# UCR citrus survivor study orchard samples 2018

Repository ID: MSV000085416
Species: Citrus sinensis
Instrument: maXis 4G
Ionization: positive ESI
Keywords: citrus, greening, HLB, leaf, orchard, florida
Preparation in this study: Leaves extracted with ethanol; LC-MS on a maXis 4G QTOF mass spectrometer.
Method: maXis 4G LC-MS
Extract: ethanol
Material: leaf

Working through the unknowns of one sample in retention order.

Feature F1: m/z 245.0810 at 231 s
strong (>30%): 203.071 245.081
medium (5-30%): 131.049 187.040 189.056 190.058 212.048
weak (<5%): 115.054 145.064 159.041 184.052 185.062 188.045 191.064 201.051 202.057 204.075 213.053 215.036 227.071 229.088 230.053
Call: C14H13O4+; most likely C14H12O4 as [M+H]+. No structure assigned. A better scan would help confirm this. Estimated probability 0.92.
Ranked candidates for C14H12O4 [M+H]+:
  7-methoxy-8-[(E)-3-oxobut-1-enyl]chromen-2-one, COc1ccc2ccc(=O)oc2c1C=CC(C)=O: 11%
  Suberenone, COc1cc2oc(=O)ccc2cc1C=CC(C)=O: 7%
  none of these: 82%
Annotated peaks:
  115.054 = C9H7+ (C5H6O4 lost)
  131.049 = C9H7O+ (C5H6O3 lost)
  145.064 = C10H9O+ (C4H4O3 lost)
  184.052 = C12H8O2+•
  203.071 = C12H11O3+ (C2H2O lost)
  245.081 = C14H13O4+ (precursor)

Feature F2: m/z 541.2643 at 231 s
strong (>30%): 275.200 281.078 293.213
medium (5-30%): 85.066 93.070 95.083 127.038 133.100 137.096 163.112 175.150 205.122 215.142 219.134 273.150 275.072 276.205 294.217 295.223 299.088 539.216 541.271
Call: Composition C27H41O11+; not identified further. A better scan would help confirm this.

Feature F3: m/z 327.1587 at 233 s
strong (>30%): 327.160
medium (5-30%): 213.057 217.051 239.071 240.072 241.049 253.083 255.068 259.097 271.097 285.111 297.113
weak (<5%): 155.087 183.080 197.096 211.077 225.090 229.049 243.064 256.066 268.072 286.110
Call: Composition C20H23O4+; not identified further. A better scan would help confirm this.

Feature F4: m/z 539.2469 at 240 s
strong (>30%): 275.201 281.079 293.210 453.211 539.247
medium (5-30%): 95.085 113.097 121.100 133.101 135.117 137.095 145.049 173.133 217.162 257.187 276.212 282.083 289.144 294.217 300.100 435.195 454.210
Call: Best ion formula, uncertain: C25H40NaO11+. A better scan would help confirm this. Estimated probability 0.68.
Annotated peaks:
  95.085 = C7H11+
  113.097 = C7H13O+
  121.100 = C9H13+
  133.101 = C10H13+
  135.117 = C10H15+
  145.049 = C6H9O4+
  173.133 = C13H17+
  257.187 = C16H26NaO+
  293.210 = C18H29O3+
  453.211 = C23H33O9+ (C2H7NaO2 lost)
  539.247 = C25H40NaO11+ (precursor)

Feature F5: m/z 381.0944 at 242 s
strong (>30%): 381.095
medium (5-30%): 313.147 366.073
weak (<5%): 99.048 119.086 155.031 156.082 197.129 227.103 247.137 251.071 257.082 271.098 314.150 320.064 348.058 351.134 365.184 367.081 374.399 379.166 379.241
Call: Best ion formula, uncertain: C19H18NaO7+.

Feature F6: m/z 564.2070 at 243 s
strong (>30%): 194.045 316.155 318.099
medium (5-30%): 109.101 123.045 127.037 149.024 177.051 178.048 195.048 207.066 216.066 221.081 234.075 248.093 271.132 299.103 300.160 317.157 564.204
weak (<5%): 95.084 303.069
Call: Best ion formula, uncertain: C27H34NO12+. A better scan would help confirm this. Estimated probability 0.80.
Annotated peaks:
  109.101 = C8H13+
  123.045 = C7H7O2+
  149.024 = C8H5O3+
  194.045 = C9H8NO4+
  216.066 = C12H10NO3+
  221.081 = C12H13O4+
  234.075 = C12H12NO4+
  271.132 = C17H19O3+
  316.155 = C18H22NO4+
  564.204 = C27H34NO12+ (precursor)

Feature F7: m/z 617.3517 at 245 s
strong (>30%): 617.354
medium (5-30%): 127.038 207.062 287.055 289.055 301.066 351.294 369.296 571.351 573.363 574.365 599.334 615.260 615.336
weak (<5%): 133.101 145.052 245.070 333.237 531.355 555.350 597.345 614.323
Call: Losses from the precursor: HF to 597.345. Low-mass fragments fit 133.101 C10H13+, 127.038 C6H7O3+.

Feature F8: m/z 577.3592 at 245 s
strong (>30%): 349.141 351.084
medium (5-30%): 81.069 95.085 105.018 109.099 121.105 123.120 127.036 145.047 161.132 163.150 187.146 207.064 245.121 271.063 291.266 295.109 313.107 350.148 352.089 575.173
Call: Best ion formula, uncertain: C29H53O11+. Another ion of the same compound would help confirm this. Much of the strong signal is not assigned to this ion.

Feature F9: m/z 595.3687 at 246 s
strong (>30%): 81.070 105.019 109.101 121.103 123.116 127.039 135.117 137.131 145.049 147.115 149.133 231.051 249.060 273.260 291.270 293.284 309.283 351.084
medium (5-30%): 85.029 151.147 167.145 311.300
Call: C29H55O12+; most likely C29H54O12 as [M+H]+. No structure assigned. A better scan would help confirm this. Estimated probability 0.90.
Annotated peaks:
  81.070 = C6H9+
  85.029 = C4H5O2+
  105.019 = C3H5O4+
  109.101 = C8H13+
  123.116 = C9H15+
  127.039 = C6H7O3+
  135.117 = C10H15+
  137.131 = C10H17+
  145.049 = C6H9O4+
  151.147 = C11H19+
  249.060 = C9H13O8+
  293.284 = C20H37O+

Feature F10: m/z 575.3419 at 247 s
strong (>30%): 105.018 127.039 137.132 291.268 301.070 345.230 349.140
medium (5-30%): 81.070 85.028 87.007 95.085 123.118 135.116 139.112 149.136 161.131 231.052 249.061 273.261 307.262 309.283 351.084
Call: Best ion formula, uncertain: C29H51O11+. Estimated probability 0.72.
Annotated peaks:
  81.070 = C6H9+
  85.028 = C4H5O2+
  87.007 = C3H3O3+
  95.085 = C7H11+
  105.018 = C3H5O4+
  127.039 = C6H7O3+
  135.116 = C10H15+
  137.132 = C10H17+
  139.112 = C9H15O+
  161.131 = C12H17+
  249.061 = C9H13O8+
  291.268 = C20H35O+
  301.070 = C16H13O6+
  307.262 = C20H35O2+

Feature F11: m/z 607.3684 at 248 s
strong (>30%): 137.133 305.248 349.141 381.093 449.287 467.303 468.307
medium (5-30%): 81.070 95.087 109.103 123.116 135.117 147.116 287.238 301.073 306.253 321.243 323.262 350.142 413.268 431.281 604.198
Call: Low-mass fragments fit 147.116 C11H15+, 135.117 C10H15+, 123.116 C9H15+, 81.070 C6H9+.

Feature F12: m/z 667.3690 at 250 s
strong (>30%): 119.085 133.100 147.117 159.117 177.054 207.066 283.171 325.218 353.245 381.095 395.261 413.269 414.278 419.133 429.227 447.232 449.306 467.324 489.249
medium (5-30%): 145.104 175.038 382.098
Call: Low-mass fragments fit 159.117 C12H15+, 147.117 C11H15+, 119.085 C9H11+.

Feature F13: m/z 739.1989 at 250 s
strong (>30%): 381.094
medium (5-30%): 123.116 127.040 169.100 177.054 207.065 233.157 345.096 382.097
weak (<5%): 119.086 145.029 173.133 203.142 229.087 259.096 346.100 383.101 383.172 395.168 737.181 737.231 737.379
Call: Best ion formula, uncertain: C38H36NaO14+. Estimated probability 0.83.
Annotated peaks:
  123.116 = C9H15+
  169.100 = C13H13+
  173.133 = C13H17+
  177.054 = C10H9O3+
  207.065 = C11H11O4+
  259.096 = C15H15O4+
  345.096 = C18H17O7+
  381.094 = C19H18NaO7+

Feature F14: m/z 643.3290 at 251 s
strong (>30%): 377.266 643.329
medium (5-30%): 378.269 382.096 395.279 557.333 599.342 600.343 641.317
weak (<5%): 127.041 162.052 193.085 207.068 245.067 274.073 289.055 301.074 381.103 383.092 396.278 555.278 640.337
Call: Best ion formula, uncertain: C30H52NaO13+. Another ion of the same compound would help confirm this. Estimated probability 0.55.
Annotated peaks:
  193.085 = C11H13O3+
  289.055 = C11H13O9+
  377.266 = C21H38NaO4+
  381.103 = C14H21O12+
  395.279 = C23H39O5+
  557.333 = C29H49O10+ (CH3NaO3 lost)
  643.329 = C30H52NaO13+ (precursor)

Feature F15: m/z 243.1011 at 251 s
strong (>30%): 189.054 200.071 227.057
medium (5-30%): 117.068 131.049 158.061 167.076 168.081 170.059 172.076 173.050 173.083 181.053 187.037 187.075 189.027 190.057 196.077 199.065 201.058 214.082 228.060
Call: Composition C15H15O3+; not identified further. A better scan would help confirm this.
